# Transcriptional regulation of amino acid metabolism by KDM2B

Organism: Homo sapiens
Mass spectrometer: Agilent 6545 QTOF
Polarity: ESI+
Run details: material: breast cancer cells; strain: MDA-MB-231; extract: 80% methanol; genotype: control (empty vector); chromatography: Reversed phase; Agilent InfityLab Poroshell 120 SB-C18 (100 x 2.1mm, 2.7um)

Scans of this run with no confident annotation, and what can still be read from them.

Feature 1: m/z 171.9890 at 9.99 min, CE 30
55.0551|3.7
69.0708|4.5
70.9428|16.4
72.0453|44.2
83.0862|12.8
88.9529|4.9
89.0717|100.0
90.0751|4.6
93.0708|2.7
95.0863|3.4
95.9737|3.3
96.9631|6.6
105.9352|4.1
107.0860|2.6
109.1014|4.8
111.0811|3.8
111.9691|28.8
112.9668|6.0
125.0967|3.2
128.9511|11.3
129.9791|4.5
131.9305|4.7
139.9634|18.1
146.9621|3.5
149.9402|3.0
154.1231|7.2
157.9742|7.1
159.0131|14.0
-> Losses from the precursor: CH4O to 139.9634, C2H4O2 to 111.9691. Formula: undetermined. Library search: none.

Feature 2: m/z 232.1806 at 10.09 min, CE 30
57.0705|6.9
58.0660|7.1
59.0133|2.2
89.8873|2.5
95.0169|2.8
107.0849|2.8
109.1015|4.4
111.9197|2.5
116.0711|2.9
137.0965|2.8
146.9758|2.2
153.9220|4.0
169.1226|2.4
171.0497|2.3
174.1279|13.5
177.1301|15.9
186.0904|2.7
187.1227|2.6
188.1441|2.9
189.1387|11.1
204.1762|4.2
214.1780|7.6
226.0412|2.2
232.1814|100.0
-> By mass alone: 174.1279 C12H16N+, 109.1015 C8H13+, 57.0705 C4H9+. Formula: undetermined. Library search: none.

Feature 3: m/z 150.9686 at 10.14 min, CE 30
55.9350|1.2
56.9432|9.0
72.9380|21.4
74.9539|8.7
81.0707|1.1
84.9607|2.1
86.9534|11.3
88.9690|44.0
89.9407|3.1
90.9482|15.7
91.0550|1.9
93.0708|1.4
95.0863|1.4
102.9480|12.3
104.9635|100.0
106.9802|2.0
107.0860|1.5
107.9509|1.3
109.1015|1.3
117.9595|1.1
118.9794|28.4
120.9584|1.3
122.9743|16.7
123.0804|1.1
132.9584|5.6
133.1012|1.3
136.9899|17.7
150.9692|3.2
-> Reads as inorganic or metal-containing ion. (p = 0.80)

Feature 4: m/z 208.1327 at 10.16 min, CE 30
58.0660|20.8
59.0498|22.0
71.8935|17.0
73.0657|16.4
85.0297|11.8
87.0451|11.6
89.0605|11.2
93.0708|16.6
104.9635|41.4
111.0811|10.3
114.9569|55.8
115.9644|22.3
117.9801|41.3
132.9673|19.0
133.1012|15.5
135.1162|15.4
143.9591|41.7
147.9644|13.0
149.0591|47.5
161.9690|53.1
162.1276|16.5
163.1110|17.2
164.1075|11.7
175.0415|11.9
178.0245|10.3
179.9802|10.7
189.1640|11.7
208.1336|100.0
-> Best ion formula, uncertain: C12H18NO2+.

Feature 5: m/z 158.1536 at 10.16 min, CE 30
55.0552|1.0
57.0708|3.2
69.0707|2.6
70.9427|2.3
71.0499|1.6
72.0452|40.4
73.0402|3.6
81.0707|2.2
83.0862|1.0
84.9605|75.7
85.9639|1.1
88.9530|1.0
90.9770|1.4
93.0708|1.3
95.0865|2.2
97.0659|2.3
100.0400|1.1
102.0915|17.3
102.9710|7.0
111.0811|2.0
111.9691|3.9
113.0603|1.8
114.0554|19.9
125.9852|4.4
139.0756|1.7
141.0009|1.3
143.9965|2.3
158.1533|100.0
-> Ion C9H20NO+, likely [M+H]+ of C9H19NO; structure open.

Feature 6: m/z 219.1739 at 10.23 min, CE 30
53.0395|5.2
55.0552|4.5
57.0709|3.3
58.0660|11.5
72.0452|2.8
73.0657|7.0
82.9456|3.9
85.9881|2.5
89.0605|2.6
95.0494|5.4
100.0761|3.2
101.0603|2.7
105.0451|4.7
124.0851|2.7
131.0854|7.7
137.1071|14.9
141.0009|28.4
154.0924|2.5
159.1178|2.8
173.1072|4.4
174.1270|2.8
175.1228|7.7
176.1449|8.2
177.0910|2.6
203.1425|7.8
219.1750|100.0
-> Best ion formula, uncertain: C15H23O+.

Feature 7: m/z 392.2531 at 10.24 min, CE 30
57.0709|6.0 <C4H9+>
71.0863|7.9 <C5H11+>
71.8976|4.5
86.0970|100.0 <C5H12N+>
95.0863|4.8 <C7H11+>
97.0654|12.9 <C6H9O+>
98.0857|3.0
99.0444|7.7 <C5H7O2+>
101.0603|6.5 <C5H9O2+>
109.0658|4.8 <C7H9O+>
113.0603|6.1 <C6H9O2+>
120.0811|89.9 <C8H10N+>
121.0847|7.0
123.0805|3.5
132.1019|3.4
133.1711|2.5
141.0915|2.8
149.0230|45.0 <C8H5O3+>
150.0274|6.3
167.0332|2.5
169.0872|5.3 <C9H13O3+>
171.1028|2.5
233.1642|91.7
234.1671|7.4
234.8347|2.5
245.1859|9.0
261.1617|6.6 <C15H21N2O2+ (loss of C6H13NO2)>
349.1810|5.5
-> Ion C21H34N3O4+, likely [M+H]+ of C21H33N3O4; structure open. Likely class: Polypeptides. (p = 0.97).
Possible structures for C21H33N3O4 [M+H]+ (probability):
- 0.04 Phe-Leu-Ile, CCC(C)C(NC(=O)C(CC(C)C)NC(=O)C(N)Cc1ccccc1)C(=O)O
- 0.04 Phe-Ile-Leu, CCC(C)C(NC(=O)C(N)Cc1ccccc1)C(=O)NC(CC(C)C)C(=O)O
- 0.04 Ile-Phe-Ile, CCC(C)C(N)C(=O)NC(Cc1ccccc1)C(=O)NC(C(=O)O)C(C)CC
- 0.04 Leu-Phe-Leu, CC(C)CC(N)C(=O)NC(Cc1ccccc1)C(=O)NC(CC(C)C)C(=O)O
- 0.84 none of these

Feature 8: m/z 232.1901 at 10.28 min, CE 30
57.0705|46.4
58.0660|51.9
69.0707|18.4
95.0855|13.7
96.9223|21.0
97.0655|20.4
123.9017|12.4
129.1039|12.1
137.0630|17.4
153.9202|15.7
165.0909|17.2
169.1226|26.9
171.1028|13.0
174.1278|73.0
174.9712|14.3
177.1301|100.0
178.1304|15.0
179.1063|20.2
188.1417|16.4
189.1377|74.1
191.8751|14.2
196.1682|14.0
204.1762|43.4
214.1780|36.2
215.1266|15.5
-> By mass alone: 57.0705 C4H9+. Formula: undetermined. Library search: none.

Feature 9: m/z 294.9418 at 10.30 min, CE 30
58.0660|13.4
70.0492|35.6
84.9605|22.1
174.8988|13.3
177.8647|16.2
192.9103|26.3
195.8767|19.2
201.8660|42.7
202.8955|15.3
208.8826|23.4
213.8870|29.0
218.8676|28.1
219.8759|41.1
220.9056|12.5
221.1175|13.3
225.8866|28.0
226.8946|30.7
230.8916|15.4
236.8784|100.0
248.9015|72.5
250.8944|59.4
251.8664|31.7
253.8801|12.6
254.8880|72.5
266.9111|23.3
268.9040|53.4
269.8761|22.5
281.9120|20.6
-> Reads as inorganic or metal-containing ion. (p = 0.80)

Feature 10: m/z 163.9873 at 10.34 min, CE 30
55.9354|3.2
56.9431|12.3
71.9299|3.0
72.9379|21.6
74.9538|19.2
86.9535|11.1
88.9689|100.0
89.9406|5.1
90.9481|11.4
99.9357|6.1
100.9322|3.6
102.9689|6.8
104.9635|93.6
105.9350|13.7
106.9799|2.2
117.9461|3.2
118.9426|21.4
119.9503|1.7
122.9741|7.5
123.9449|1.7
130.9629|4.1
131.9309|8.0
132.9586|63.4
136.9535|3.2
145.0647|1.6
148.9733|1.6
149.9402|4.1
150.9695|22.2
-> Reads as inorganic or metal-containing ion. (p = 0.80)

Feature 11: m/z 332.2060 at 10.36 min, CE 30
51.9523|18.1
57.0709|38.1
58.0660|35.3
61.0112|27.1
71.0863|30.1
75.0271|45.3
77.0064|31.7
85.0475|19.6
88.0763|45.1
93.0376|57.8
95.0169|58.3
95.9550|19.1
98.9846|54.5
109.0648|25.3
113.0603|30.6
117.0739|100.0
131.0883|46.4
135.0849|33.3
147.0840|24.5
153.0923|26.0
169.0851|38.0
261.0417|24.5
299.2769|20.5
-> By mass alone: 113.0603 C6H9O2+, 109.0648 C7H9O+, 88.0763 C4H10NO+, 71.0863 C5H11+. Formula: undetermined. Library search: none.

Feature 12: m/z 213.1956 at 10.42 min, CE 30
53.0395|13.9 <C4H5+ (loss of C8H20N2O)>
57.0709|21.9 <C4H9+ (loss of C8H16N2O)>
61.0406|9.3
69.0707|10.7 <C5H9+ (loss of C7H16N2O)>
71.0556|9.0
73.0403|87.7 <C2H5N2O+ (loss of C10H20)>
83.0862|22.0 <C6H11+ (loss of C6H14N2O)>
88.0764|56.1 <C4H10NO+ (loss of C8H15N)>
95.0863|14.1 <C7H11+ (loss of C5H14N2O)>
97.1018|12.6 <C7H13+ (loss of C5H12N2O)>
107.0860|10.7 <C8H11+ (loss of C4H14N2O)>
109.1015|9.0 <C8H13+ (loss of C4H12N2O)>
111.0811|9.4 <C7H11O+ (loss of C5H14N2)>
121.1012|13.0 <C9H13+ (loss of C3H12N2O)>
125.0967|9.3 <C8H13O+ (loss of C4H12N2)>
129.1025|13.9 <C6H13N2O+ (loss of C6H12)>
135.1177|11.5 <C10H15+ (loss of C2H10N2O)>
137.0965|8.0
139.0756|10.7
141.0007|100.0
149.1321|7.9 <C11H17+ (loss of CH8N2O)>
153.0904|9.8
158.0268|63.0
167.1069|7.9
169.1330|9.2
195.1378|15.4
196.1708|10.2 <C12H22NO+ (loss of NH3)>
213.1977|58.8 <precursor>
-> Ion C12H25N2O+, likely [M+H]+ of C12H24N2O; structure open. (p = 0.79).
Possible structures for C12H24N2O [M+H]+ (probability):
- 0.11 CCCCCCCCC=CCNC(N)=O (in silico)
- 0.03 5-nonyl-4,5-dihydro-1,3-oxazol-2-amine, CCCCCCCCCC1CN=C(N)O1
- 0.86 none of these

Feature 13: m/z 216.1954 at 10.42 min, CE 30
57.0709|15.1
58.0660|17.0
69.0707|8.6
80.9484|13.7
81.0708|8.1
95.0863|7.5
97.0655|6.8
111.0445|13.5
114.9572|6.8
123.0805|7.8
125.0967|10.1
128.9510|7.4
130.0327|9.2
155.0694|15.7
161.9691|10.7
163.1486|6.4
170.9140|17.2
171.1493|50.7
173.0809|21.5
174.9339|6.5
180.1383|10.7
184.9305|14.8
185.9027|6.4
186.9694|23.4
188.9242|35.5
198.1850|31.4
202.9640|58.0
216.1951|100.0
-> Losses from the precursor: H2O to 198.1850. Formula: undetermined. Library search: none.

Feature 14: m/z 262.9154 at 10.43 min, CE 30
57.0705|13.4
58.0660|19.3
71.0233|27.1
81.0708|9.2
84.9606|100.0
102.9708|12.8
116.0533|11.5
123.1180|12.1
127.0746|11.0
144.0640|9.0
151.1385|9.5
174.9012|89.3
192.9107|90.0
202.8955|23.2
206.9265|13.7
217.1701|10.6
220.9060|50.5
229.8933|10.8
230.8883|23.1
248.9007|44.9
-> Reads as inorganic or metal-containing ion. (p = 0.80)

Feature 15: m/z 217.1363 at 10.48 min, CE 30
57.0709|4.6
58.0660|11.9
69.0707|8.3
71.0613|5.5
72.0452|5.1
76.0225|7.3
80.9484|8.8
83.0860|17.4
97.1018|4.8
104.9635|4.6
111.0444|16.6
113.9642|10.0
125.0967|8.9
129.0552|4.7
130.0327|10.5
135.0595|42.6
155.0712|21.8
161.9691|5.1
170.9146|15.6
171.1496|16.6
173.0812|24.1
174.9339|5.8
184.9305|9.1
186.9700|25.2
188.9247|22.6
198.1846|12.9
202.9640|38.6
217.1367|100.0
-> By mass alone: 171.1496 C9H19N2O+, 125.0967 C8H13O+, 97.1018 C7H13+, 83.0860 C6H11+. Formula: undetermined. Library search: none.

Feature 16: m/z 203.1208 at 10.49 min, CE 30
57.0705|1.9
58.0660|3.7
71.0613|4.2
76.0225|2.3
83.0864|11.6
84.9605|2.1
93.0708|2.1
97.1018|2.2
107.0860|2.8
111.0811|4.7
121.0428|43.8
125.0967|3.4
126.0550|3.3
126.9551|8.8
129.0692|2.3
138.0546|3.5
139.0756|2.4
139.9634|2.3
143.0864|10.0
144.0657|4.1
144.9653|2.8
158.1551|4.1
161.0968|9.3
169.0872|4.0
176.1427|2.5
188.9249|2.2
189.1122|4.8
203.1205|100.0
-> By mass alone: 125.0967 C8H13O+, 111.0811 C7H11O+, 97.1018 C7H13+, 83.0864 C6H11+. Formula: undetermined. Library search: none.

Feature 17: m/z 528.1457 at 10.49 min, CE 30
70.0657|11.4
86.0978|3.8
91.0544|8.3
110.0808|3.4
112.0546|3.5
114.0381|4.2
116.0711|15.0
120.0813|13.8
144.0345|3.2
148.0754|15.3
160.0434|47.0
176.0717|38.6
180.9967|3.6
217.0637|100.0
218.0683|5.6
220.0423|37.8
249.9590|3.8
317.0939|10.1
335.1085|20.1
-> By mass alone: 120.0813 C8H10N+, 116.0711 C5H10NO2+, 91.0544 C7H7+, 70.0657 C4H8N+. Formula: undetermined. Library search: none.

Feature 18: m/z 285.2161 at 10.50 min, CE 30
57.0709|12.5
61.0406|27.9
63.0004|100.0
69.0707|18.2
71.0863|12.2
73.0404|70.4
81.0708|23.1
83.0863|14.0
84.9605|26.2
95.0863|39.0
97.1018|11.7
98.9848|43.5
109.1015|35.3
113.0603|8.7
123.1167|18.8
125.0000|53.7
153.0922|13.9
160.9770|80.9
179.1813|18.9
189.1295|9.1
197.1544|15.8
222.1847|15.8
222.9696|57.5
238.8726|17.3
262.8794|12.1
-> By mass alone: 113.0603 C6H9O2+, 109.1015 C8H13+, 97.1018 C7H13+, 95.0863 C7H11+, 83.0863 C6H11+, 73.0404 C2H5N2O+, 71.0863 C5H11+. Formula: undetermined. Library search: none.

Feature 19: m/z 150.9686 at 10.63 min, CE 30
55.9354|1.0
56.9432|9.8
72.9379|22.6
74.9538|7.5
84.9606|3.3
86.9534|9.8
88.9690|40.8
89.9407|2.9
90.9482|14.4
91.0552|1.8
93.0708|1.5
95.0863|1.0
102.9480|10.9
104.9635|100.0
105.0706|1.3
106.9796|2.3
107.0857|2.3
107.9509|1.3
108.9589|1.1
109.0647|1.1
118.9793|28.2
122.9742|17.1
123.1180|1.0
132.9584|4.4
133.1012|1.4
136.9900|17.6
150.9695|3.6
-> Reads as inorganic or metal-containing ion. (p = 0.80)
